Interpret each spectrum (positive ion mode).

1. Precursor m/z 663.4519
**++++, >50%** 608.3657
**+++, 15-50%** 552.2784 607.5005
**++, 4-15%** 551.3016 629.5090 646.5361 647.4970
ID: Ion formula C42H64O4P+; adduct and structure open. A better scan would help confirm this. Some main peaks are unassigned, so the spectrum may be mixed. Retention 26.6 min.

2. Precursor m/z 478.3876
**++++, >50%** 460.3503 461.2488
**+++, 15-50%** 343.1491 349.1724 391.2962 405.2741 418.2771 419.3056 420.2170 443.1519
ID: Ion formula probably C29H52NO4+. Retention 27.0 min.

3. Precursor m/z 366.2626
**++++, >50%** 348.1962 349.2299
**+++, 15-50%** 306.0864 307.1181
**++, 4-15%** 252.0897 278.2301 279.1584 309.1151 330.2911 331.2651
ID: Ion formula probably C21H36NO4+. Some main peaks are unassigned, so the spectrum may be mixed. Retention 27.0 min.

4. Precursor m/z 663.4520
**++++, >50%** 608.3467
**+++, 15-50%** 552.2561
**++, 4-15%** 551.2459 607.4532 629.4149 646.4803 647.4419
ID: Ion formula C42H64O4P+; adduct and structure open. A better scan would help confirm this. Some main peaks are unassigned, so the spectrum may be mixed. Retention 27.1 min.

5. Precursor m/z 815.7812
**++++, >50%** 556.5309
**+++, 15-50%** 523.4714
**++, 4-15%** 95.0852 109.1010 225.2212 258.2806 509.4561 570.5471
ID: Low-mass fragments fit 109.1010 C8H13+, 95.0852 C7H11+. No confident formula. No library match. Retention 27.3 min.

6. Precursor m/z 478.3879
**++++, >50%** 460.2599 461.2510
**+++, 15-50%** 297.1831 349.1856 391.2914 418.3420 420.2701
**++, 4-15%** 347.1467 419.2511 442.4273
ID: Ion formula probably C29H52NO4+. Some main peaks are unassigned, so the spectrum may be mixed. Retention 27.4 min.

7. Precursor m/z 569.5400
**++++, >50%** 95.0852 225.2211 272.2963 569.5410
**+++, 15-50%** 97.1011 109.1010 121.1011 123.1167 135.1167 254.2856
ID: Low-mass fragments fit 135.1167 C10H15+, 123.1167 C9H15+, 121.1011 C9H13+, 109.1010 C8H13+, 97.1011 C7H13+, 95.0852 C7H11+. No confident formula. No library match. Retention 27.6 min.

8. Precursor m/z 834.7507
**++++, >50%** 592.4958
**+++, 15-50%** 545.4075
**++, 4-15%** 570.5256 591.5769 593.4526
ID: Ion formula probably C52H100NO6+. A better scan would help confirm this. Retention 27.7 min.

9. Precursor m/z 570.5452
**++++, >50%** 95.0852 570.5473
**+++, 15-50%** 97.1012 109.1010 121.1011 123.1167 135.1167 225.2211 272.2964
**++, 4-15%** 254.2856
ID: Tentative formulas, best first: C35H72NO4+, score 0.51. If C35H72NO4+: peaks explained: 225.2211 C15H29O+, 135.1167 C10H15+, 123.1167 C9H15+, 121.1011 C9H13+, 109.1010 C8H13+, 97.1012 C7H13+, 95.0852 C7H11+. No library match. Retention 27.7 min.

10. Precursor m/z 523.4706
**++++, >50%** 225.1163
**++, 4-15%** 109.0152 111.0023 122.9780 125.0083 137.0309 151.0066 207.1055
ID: Ion formula C33H63O4+; adduct and structure open. A better scan would help confirm this. Retention 27.7 min.

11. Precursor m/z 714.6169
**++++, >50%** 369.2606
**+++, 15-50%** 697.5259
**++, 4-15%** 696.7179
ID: Ion formula probably C49H80NO2+. A better scan would help confirm this. Retention 27.8 min.

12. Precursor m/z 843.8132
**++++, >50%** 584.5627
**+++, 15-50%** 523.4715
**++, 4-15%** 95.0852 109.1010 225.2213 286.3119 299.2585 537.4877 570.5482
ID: Low-mass fragments fit 109.1010 C8H13+, 95.0852 C7H11+. No confident formula. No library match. Retention 27.8 min.

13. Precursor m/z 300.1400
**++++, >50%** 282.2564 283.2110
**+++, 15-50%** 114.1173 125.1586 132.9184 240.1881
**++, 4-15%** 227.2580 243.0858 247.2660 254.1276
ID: No confident formula. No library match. Retention 28.0 min.

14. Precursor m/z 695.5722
**++++, >50%** 327.2292 [C20H32NaO2+] 695.5728 [C47H76NaO2+ precursor]
**++, 4-15%** 328.2329 369.3516 [C27H45+]
ID: Probably CE 20:4, C47H76O2, as [M+Na]+. Retention 28.0 min.

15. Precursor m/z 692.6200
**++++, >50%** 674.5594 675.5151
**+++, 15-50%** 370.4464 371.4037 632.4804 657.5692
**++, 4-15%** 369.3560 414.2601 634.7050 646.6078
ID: Ion formula probably C43H82NO5+. A better scan would help confirm this. Some main peaks are unassigned, so the spectrum may be mixed. Retention 28.1 min.

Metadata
Species: Homo sapiens
Mass spectrometer: LTQ Velos ETD
Study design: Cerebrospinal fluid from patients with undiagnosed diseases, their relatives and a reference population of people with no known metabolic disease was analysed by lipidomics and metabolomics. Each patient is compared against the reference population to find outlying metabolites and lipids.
Sample metadata: material: cerebrospinal fluid; method: LC-MS/MS lipidomics, positive mode; clinical group: undiagnosed disease patient or relative
Data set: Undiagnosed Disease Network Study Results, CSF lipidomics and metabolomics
